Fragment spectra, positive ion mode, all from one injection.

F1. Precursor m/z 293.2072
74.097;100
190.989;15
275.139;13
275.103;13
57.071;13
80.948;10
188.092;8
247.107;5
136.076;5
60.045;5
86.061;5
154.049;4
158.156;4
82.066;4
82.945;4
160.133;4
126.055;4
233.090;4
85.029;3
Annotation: Tentative formulas, best first: C13H29N2O5+ 0.19. By mass alone: 74.097 C4H12N+. It comes off at 1.0 min.

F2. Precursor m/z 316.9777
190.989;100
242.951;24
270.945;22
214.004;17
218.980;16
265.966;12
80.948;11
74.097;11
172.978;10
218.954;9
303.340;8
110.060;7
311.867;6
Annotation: Likely inorganic or metal-containing ion. Confidence 0.80. It comes off at 1.0 min.

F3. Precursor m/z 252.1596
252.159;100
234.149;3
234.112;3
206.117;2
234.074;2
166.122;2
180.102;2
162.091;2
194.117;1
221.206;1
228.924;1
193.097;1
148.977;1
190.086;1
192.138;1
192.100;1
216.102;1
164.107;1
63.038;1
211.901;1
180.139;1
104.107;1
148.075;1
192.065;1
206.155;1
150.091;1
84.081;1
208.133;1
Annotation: Ion C14H22NO3+, likely [M+H]+ of C14H21NO3; structure open. It comes off at 0.9 min.

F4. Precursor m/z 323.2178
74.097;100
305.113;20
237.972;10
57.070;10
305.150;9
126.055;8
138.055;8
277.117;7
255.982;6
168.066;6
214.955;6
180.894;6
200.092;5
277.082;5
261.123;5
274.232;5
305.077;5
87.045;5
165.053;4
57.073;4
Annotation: Tentative formulas, best first: C14H31N2O6+ 0.19. By mass alone: 74.097 C4H12N+, 57.070 C4H9+. It comes off at 1.0 min.

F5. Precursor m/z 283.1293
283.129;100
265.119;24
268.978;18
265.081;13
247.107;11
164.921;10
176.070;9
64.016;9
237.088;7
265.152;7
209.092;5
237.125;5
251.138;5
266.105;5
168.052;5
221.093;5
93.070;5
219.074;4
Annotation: Tentative composition C13H19N2O5+. This scan alone may not settle the call. It comes off at 1.0 min.

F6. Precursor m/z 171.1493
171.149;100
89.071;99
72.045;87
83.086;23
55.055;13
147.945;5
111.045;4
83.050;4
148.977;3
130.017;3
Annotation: Ion C9H19N2O+, likely [M+H]+ of C9H18N2O; structure open. Confidence 0.89. It comes off at 1.0 min.
Assigned peaks: 55.055: C4H7+; 72.045: C3H6NO+ (loss of C6H13N); 83.086: C6H11+ (loss of C3H8N2O); 89.071: C3H9N2O+ (loss of C6H10); 171.149: C9H19N2O+ (precursor)
Candidates for C9H18N2O [M+H]+, with the chance of each: 3-Cyclohexyl-1,1-dimethylurea, CN(C)C(=O)NC1CCCCC1 (14%); other (86%)

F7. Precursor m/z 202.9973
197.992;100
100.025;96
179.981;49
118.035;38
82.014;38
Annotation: Reads as magnesium adduct ion (MgC4H7N2O4S+). Confidence 0.50. It comes off at 1.0 min.

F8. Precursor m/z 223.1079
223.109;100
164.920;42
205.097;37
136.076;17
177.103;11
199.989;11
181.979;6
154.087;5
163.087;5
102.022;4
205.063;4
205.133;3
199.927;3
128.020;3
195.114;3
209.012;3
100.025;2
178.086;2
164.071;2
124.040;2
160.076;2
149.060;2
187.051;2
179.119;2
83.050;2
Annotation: Tentative composition C11H15N2O3+. Confidence 0.81. It comes off at 0.9 min.
Assigned peaks: 83.050: C5H7O+; 124.040: C6H6NO2+ (loss of C5H9NO); 136.076: C8H10NO+ (loss of C3H5NO2); 149.060: C9H9O2+ (loss of C2H6N2O); 154.087: C8H12NO2+ (loss of C3H3NO); 160.076: C10H10NO+ (loss of CH5NO2); 163.087: C9H11N2O+ (loss of C2H4O2); 164.071: C9H10NO2+ (loss of C2H5NO); 177.103: C10H13N2O+ (loss of CH2O2); 178.086: C10H12NO2+ (loss of CH3NO); 195.114: C10H15N2O2+ (loss of CO); 205.097: C11H13N2O2+ (loss of H2O); 223.109: C11H15N2O3+ (precursor)

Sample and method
Source given for the study: environmental samples
Instrument: Q Exactive
Material: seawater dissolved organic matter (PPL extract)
Setting: CTD cast seawater
Method: LC-MS/MS positive mode, Q Exactive
Data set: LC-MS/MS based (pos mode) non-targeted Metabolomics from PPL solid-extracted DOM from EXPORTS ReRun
Tags: dom, EXPORTS, Marine Metabolomics
Repository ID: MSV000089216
